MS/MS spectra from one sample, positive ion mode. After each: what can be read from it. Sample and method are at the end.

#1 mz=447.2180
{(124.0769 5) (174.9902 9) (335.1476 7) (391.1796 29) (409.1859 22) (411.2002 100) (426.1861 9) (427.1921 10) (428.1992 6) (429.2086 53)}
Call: Ion formula probably C26H28FN4O2+. This scan alone may not settle the call. Confidence 0.55. RT = 343 s.
Assigned peaks: m/z 411.2002 C26H24FN4+; m/z 429.2086 C26H26FN4O+

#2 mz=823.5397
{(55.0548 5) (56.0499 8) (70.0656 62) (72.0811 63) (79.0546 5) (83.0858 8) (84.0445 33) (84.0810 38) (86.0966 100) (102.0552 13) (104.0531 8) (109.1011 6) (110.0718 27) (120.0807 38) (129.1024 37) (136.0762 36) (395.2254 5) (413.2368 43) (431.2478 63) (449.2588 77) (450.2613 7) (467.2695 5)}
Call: By mass alone: 136.0762 C8H10NO+, 129.1024 C6H13N2O+, 120.0807 C8H10N+, 110.0718 C5H8N3+, 109.1011 C8H13+, 102.0552 C4H8NO2+, 86.0966 C5H12N+, 84.0810 C5H10N+, 84.0445 C4H6NO+, 83.0858 C6H11+, 79.0546 C6H7+, 72.0811 C4H10N+, 70.0656 C4H8N+, 56.0499 C3H6N+. Formula: undetermined. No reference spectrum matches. RT = 343 s

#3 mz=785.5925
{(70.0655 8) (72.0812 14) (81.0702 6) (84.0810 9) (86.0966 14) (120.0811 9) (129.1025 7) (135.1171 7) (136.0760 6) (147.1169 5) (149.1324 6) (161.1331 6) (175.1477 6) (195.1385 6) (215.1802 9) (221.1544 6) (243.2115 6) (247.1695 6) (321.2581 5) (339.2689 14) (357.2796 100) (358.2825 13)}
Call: By mass alone: 161.1331 C12H17+, 149.1324 C11H17+, 136.0760 C8H10NO+, 135.1171 C10H15+, 129.1025 C6H13N2O+, 120.0811 C8H10N+, 86.0966 C5H12N+, 84.0810 C5H10N+, 81.0702 C6H9+, 72.0812 C4H10N+, 70.0655 C4H8N+. Formula: undetermined. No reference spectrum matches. RT = 344 s

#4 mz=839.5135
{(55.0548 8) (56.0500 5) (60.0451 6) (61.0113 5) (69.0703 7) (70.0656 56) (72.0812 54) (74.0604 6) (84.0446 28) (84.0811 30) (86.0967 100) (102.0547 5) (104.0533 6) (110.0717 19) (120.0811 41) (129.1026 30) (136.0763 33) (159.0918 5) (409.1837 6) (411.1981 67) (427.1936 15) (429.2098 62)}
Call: By mass alone: 159.0918 C10H11N2+, 136.0763 C8H10NO+, 129.1026 C6H13N2O+, 120.0811 C8H10N+, 110.0717 C5H8N3+, 86.0967 C5H12N+, 84.0811 C5H10N+, 84.0446 C4H6NO+, 74.0604 C3H8NO+, 72.0812 C4H10N+, 70.0656 C4H8N+, 69.0703 C5H9+, 60.0451 C2H6NO+, 56.0500 C3H6N+, 55.0548 C4H7+. Formula: undetermined. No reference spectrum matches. RT = 344 s

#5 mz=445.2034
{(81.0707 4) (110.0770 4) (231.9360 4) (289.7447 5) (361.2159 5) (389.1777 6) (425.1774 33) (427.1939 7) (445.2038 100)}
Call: Mass differences fit H2O to 427.1939. By mass alone: 81.0707 C6H9+. Tentative formulas, best first: C25H33O5S+, score 0.11. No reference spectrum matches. RT = 347 s

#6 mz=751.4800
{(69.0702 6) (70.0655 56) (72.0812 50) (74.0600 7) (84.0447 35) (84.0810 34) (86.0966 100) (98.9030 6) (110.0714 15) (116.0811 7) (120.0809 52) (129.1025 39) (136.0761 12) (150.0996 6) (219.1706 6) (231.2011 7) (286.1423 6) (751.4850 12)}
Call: By mass alone: 136.0761 C8H10NO+, 129.1025 C6H13N2O+, 120.0809 C8H10N+, 110.0714 C5H8N3+, 86.0966 C5H12N+, 84.0810 C5H10N+, 84.0447 C4H6NO+, 74.0600 C3H8NO+, 72.0812 C4H10N+, 70.0655 C4H8N+, 69.0702 C5H9+. Formula: undetermined. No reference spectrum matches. RT = 350 s

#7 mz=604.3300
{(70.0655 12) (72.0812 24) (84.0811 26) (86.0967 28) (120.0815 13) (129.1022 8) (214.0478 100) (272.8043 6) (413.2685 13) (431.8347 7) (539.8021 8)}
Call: By mass alone: 129.1022 C6H13N2O+, 120.0815 C8H10N+, 86.0967 C5H12N+, 84.0811 C5H10N+, 72.0812 C4H10N+, 70.0655 C4H8N+. Formula: undetermined. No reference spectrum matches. RT = 352 s

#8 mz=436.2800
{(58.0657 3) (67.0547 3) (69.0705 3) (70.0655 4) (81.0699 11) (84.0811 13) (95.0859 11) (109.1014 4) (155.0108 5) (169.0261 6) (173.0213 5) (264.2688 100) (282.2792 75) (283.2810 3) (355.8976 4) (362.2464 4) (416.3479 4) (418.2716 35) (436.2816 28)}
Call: Tentative formulas, best first: C23H38N3O5+, score 0.53. If right, neutral C23H37N3O5, [M+H]+. If C23H38N3O5+: fragments: 418.2716 C23H36N3O4+, 264.2688 C18H34N+, 109.1014 C8H13+, 95.0859 C7H11+, 84.0811 C5H10N+, 81.0699 C6H9+, 70.0655 C4H8N+. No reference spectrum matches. RT = 356 s

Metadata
Organism: Mus musculus
MS platform: Q Exactive
Run details: extract: methanol-water (1:1); method: reverse phase C18, positive ESI, Q Exactive; material: colon
Project: ABX 3D Mouse Plates 1-16
Keywords: 3DMouse
